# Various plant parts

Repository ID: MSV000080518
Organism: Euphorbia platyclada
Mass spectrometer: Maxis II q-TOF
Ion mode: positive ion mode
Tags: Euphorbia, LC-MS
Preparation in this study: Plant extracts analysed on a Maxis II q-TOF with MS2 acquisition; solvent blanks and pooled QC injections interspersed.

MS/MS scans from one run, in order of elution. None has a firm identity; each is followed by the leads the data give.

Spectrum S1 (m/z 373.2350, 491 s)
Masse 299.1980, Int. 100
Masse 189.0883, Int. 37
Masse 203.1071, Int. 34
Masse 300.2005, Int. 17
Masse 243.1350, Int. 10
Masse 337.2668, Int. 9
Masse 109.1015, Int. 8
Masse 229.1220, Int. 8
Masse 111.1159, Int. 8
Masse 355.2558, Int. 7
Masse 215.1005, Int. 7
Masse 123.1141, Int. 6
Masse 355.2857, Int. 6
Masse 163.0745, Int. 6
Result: Small ions: 111.1159 C8H15+, 109.1015 C8H13+. No formula scored well. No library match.

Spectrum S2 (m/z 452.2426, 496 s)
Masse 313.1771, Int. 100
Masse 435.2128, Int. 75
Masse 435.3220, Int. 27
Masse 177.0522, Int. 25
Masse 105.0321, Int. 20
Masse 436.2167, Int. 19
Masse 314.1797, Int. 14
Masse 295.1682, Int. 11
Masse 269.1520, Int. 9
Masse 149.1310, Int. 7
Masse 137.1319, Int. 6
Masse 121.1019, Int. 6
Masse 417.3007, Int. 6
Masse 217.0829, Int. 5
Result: Tentative composition C27H34NO5+.
Peak formulas, by exact mass: 105.0321 C7H5O+; 177.0522 C10H9O3+; 217.0829 C13H13O3+; 269.1520 C18H21O2+; 295.1682 C20H23O2+; 313.1771 C20H25O3+; 435.2128 C27H31O5+ (loss of NH3)

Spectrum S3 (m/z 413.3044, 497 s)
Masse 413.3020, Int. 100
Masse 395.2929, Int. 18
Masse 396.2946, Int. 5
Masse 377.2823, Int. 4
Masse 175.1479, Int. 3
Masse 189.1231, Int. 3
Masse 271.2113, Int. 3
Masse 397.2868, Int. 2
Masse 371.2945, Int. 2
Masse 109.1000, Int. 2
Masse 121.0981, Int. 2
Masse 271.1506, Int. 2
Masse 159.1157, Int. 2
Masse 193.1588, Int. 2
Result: Tentative composition C27H41O3+.
Peak formulas, by exact mass: 109.1000 C8H13+; 159.1157 C12H15+; 175.1479 C13H19+; 193.1588 C13H21O+; 371.2945 C25H39O2+ (loss of C2H2O); 377.2823 C27H37O+ (loss of 2 H2O); 395.2929 C27H39O2+ (loss of H2O); 413.3020 C27H41O3+ precursor

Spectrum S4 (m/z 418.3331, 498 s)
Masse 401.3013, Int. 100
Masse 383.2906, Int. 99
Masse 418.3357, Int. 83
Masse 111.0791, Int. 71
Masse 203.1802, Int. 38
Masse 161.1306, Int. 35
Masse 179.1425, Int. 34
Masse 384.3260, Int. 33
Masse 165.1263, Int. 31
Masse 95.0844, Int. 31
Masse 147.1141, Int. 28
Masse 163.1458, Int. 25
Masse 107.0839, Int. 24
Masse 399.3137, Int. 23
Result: Tentative composition C26H44NO3+.
Peak formulas, by exact mass: 95.0844 C7H11+; 107.0839 C8H11+; 111.0791 C7H11O+; 165.1263 C11H17O+; 179.1425 C12H19O+; 383.2906 C26H39O2+ (loss of H2O + NH3); 401.3013 C26H41O3+ (loss of NH3); 418.3357 C26H44NO3+ precursor

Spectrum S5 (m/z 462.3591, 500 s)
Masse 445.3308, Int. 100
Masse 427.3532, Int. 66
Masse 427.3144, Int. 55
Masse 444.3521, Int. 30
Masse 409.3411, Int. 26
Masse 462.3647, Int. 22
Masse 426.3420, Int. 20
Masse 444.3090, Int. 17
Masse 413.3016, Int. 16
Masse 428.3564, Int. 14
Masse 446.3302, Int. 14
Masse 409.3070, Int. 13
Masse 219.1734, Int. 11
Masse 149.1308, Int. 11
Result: Tentative composition C28H48NO4+.

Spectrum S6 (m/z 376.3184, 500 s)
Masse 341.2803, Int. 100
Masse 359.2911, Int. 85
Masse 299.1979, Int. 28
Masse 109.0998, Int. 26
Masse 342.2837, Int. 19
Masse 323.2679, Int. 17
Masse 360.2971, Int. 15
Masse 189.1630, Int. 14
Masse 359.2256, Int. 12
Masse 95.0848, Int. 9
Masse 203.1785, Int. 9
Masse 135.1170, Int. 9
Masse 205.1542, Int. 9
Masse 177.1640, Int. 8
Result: C24H42NO2+; most likely C24H38O2 as [M+NH4]+. No structure assigned.
Peak formulas, by exact mass: 95.0848 C7H11+; 109.0998 C8H13+; 135.1170 C10H15+; 341.2803 C24H37O+ (loss of H2O + NH3); 359.2911 C24H39O2+ (loss of NH3)

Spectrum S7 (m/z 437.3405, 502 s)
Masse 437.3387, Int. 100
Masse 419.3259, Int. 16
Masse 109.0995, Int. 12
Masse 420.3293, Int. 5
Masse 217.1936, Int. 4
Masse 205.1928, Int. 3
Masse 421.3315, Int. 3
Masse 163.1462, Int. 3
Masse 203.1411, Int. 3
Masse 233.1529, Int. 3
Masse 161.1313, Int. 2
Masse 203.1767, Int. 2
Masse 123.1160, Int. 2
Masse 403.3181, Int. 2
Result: Tentative composition C30H45O2+.
Peak formulas, by exact mass: 109.0995 C8H13+; 123.1160 C9H15+; 163.1462 C12H19+; 203.1411 C14H19O+; 233.1529 C15H21O2+; 419.3259 C30H43O+ (loss of H2O); 437.3387 C30H45O2+ precursor

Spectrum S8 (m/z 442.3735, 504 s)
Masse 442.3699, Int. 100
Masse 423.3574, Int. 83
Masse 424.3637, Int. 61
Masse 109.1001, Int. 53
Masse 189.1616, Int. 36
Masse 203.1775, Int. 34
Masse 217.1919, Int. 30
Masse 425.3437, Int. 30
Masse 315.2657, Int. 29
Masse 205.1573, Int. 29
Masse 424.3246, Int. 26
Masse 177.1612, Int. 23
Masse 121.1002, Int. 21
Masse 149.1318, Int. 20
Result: C30H49O2+; most likely C30H48O2 as [M+H]+. No structure assigned. The selected precursor is its M+1 isotope peak.

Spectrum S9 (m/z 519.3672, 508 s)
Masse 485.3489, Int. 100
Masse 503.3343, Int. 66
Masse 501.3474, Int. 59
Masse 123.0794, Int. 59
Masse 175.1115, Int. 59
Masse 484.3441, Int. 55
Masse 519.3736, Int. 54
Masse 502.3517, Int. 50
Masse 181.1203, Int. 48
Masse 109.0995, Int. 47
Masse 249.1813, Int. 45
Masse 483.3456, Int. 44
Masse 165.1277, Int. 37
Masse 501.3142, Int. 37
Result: Tentative composition C31H51O6+. Another ion of the same compound would help confirm this. Much of the strong signal is not assigned to this ion.

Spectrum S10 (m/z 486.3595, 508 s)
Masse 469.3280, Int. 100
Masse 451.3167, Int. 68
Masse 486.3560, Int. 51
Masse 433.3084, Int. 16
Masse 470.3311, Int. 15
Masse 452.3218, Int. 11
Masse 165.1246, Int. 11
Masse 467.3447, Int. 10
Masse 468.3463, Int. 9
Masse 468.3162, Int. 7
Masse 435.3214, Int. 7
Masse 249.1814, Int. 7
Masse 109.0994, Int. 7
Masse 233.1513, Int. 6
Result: Tentative composition C30H48NO4+.
Peak formulas, by exact mass: 109.0994 C8H13+; 233.1513 C15H21O2+; 433.3084 C30H41O2+ (loss of 2 H2O + NH3); 451.3167 C30H43O3+ (loss of H2O + NH3); 468.3463 C30H46NO3+ (loss of H2O); 469.3280 C30H45O4+ (loss of NH3); 486.3560 C30H48NO4+ precursor

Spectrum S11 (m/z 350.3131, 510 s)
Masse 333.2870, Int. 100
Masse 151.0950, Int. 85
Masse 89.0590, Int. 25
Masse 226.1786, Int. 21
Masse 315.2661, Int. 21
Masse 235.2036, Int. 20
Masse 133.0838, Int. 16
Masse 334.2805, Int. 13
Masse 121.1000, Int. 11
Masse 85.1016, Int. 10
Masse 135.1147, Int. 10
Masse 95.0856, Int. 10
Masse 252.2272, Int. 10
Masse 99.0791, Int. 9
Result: Neutral losses: NH3 to 333.2870. Small ions: 89.0590 C4H9O2+, 85.1016 C6H13+. Commonly read as 89.0590 (polyethylene glycol unit), though other structures fit. No formula scored well. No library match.

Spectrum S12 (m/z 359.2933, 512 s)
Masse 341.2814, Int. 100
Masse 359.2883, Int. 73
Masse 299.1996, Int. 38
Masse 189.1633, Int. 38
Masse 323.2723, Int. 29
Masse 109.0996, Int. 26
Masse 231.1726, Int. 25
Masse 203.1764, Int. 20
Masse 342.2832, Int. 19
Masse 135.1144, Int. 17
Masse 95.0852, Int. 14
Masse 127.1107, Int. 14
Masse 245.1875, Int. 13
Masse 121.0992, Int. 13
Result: Neutral losses: H2O to 341.2814, 2 H2O to 323.2723. No formula scored well. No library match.

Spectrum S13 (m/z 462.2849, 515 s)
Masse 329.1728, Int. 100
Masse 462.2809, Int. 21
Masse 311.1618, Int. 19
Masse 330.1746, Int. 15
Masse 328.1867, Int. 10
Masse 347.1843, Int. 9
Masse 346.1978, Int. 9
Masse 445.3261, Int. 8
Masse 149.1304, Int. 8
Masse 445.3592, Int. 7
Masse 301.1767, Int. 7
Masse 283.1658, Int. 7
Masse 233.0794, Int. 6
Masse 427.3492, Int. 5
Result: Tentative composition C26H40NO6+.
Peak formulas, by exact mass: 233.0794 C13H13O4+; 283.1658 C19H23O2+; 301.1767 C19H25O3+; 329.1728 C20H25O4+; 346.1978 C20H28NO4+; 347.1843 C20H27O5+; 462.2809 C26H40NO6+ precursor

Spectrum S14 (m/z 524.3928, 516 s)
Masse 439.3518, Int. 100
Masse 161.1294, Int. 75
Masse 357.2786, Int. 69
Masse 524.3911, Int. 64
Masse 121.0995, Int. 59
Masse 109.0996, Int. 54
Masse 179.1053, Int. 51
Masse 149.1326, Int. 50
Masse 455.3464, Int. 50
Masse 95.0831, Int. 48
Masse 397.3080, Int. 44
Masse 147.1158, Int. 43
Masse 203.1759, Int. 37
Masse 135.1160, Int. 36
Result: Tentative composition C30H54NO6+. A better scan would help confirm this. Much of the strong signal is not assigned to this ion.

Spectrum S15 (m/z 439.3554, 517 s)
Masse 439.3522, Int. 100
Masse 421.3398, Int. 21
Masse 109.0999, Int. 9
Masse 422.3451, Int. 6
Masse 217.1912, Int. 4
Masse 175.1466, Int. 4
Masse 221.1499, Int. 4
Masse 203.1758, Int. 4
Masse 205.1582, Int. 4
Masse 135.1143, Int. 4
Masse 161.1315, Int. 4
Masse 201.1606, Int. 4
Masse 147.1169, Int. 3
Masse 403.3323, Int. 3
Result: The ion is C30H47O2+.
Peak formulas, by exact mass: 109.0999 C8H13+; 147.1169 C11H15+; 175.1466 C13H19+; 205.1582 C14H21O+; 403.3323 C30H43+ (loss of 2 H2O); 439.3522 C30H47O2+ precursor

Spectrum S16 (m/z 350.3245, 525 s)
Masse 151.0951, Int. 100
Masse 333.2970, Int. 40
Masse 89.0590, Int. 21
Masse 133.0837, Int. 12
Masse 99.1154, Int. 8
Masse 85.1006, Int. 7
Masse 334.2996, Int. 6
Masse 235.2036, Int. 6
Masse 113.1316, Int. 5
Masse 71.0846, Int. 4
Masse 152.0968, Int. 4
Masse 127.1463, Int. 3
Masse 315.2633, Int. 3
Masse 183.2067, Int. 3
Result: [M+NH4]+ of C19H40O4; a weak lead is 2-[2-(2-tridecoxyethoxy)ethoxy]ethanol, CCCCCCCCCCCCCOCCOCCOCCO or something close to it.
Candidates for C19H40O4 [M+NH4]+, with the chance of each: 2-[2-(2-tridecoxyethoxy)ethoxy]ethanol, CCCCCCCCCCCCCOCCOCCOCCO (0.41); other (0.59)
Peak formulas, by exact mass: 71.0846 C5H11+; 85.1006 C6H13+; 99.1154 C7H15+; 113.1316 C8H17+; 151.0951 C6H15O4+; 333.2970 C19H41O4+ (loss of NH3)

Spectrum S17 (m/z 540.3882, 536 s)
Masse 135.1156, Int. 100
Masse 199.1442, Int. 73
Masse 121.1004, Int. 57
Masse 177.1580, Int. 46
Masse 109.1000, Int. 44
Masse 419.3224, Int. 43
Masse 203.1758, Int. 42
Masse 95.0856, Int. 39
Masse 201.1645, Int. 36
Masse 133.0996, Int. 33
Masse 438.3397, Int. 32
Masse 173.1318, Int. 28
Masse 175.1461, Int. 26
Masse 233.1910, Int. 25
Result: Tentative composition C30H54NO7+. Another ion of the same compound would help confirm this.
Peak formulas, by exact mass: 95.0856 C7H11+; 109.1000 C8H13+; 135.1156 C10H15+; 173.1318 C13H17+; 175.1461 C13H19+; 201.1645 C15H21+; 233.1910 C16H25O+

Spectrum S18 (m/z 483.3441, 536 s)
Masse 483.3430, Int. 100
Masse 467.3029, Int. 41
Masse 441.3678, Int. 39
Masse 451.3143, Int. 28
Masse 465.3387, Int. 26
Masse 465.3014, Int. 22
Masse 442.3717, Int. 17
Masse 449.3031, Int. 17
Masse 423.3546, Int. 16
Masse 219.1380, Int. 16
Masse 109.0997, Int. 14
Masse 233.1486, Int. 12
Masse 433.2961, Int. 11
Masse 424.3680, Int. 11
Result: Tentative composition C31H47O4+. A better scan would help confirm this.

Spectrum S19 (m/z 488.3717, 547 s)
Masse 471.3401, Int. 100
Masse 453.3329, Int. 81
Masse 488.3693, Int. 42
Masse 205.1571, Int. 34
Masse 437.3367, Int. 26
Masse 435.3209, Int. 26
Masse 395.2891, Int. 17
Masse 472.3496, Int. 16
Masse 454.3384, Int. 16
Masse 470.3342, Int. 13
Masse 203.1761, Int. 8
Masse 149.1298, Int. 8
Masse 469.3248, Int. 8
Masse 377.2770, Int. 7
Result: C30H50NO4+; most likely C30H46O4 as [M+NH4]+. No structure assigned.
Peak formulas, by exact mass: 205.1571 C14H21O+; 395.2891 C27H39O2+ (loss of C3H11NO2); 435.3209 C30H43O2+ (loss of 2 H2O + NH3); 453.3329 C30H45O3+ (loss of H2O + NH3); 488.3693 C30H50NO4+ precursor

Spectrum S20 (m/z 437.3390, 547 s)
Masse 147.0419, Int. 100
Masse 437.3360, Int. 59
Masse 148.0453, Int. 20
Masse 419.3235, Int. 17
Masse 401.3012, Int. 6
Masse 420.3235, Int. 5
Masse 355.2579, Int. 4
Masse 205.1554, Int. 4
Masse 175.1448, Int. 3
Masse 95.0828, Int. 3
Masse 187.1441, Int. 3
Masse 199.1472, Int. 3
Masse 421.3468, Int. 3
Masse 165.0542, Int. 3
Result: Tentative composition C30H45O2+. A better scan would help confirm this.
Peak formulas, by exact mass: 147.0419 C9H7O2+; 437.3360 C30H45O2+ precursor

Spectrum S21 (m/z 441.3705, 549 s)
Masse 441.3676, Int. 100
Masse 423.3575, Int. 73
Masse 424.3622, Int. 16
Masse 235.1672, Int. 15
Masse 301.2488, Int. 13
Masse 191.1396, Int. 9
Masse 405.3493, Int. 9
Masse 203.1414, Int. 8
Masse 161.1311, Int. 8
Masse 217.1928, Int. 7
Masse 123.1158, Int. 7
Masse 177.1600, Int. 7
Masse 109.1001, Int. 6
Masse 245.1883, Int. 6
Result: C30H49O2+; most likely C30H48O2 as [M+H]+. No structure assigned.
Peak formulas, by exact mass: 109.1001 C8H13+; 123.1158 C9H15+; 203.1414 C14H19O+; 235.1672 C15H23O2+; 245.1883 C17H25O+; 301.2488 C21H33O+; 405.3493 C30H45+ (loss of 2 H2O); 423.3575 C30H47O+ (loss of H2O); 441.3676 C30H49O2+ precursor

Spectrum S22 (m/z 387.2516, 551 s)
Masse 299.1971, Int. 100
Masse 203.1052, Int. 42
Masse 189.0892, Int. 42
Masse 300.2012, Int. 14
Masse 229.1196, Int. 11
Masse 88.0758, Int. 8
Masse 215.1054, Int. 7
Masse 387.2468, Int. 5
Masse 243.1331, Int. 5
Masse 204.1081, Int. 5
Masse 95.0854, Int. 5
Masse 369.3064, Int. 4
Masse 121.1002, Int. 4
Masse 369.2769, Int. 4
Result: C24H35O4+; most likely C24H34O4 as [M+H]+. No structure assigned.
Peak formulas, by exact mass: 95.0854 C7H11+; 189.0892 C12H13O2+; 203.1052 C13H15O2+; 215.1054 C14H15O2+; 229.1196 C15H17O2+; 299.1971 C20H27O2+ (loss of C4H8O2)

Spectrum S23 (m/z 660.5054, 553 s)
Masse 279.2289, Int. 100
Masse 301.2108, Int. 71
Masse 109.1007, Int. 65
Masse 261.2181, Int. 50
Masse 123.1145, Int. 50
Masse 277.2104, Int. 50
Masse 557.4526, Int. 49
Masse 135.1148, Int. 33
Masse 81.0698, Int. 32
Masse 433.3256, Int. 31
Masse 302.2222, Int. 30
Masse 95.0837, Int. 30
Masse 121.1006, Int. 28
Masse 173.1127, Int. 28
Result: No formula scored well. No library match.

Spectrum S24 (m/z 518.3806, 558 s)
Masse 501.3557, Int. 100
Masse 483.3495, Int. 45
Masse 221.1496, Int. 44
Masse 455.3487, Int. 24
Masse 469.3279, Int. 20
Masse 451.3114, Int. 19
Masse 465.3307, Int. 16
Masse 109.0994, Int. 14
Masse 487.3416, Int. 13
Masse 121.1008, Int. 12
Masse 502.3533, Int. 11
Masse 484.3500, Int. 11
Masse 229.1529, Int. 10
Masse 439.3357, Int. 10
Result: Neutral losses: NH3 to 501.3557, CH5N to 487.3416. No formula scored well. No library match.

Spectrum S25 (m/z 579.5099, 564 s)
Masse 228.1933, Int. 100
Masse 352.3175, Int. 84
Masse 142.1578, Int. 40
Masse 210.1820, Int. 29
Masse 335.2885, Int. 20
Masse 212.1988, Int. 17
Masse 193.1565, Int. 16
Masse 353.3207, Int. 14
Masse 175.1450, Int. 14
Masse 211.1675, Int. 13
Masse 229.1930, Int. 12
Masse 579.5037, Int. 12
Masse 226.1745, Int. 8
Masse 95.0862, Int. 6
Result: Tentative composition C35H67N2O4+.
Peak formulas, by exact mass: 95.0862 C7H11+; 142.1578 C9H20N+; 175.1450 C8H19N2O2+; 211.1675 C13H23O2+; 212.1988 C13H26NO+; 228.1933 C13H26NO2+; 335.2885 C17H39N2O4+; 352.3175 C22H42NO2+; 579.5037 C35H67N2O4+ precursor

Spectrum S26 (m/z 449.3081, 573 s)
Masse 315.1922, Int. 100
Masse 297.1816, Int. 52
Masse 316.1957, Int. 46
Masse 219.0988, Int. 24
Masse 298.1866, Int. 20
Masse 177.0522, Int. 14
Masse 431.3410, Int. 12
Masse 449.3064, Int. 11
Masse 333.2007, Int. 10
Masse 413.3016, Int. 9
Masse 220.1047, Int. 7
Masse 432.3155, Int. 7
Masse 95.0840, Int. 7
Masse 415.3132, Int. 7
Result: Tentative composition C30H41O3+. Possibly formed in the source.
Peak formulas, by exact mass: 95.0840 C7H11+; 177.0522 C10H9O3+; 219.0988 C13H15O3+; 297.1816 C20H25O2+; 315.1922 C20H27O3+; 449.3064 C30H41O3+ precursor

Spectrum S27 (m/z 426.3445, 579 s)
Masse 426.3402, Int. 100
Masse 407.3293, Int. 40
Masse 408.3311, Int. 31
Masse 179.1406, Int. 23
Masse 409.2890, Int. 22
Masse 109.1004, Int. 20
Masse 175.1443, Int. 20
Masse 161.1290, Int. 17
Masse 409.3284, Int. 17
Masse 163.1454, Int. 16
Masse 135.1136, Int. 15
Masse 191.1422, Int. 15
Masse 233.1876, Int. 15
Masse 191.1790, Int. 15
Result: Neutral losses: H2O to 408.3311. No formula scored well. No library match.

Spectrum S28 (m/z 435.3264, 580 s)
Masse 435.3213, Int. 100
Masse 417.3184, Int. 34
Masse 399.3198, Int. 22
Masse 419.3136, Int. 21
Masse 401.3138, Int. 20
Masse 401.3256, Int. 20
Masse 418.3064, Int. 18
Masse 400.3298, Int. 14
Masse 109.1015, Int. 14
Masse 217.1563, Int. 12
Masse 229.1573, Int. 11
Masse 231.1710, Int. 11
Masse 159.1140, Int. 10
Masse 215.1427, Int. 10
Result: Tentative composition C30H43O2+.

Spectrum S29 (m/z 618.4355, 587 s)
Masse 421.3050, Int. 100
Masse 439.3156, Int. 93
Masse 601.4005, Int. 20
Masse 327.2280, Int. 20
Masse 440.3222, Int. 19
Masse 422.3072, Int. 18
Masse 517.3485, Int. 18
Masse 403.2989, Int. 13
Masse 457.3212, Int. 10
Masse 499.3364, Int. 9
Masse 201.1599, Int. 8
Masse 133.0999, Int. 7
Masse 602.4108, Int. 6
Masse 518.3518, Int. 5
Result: Tentative composition C36H60NO7+.
Peak formulas, by exact mass: 327.2280 C22H31O2+; 439.3156 C29H43O3+; 499.3364 C31H47O5+; 517.3485 C31H49O6+; 602.4108 C35H56NO7+ (loss of CH4)
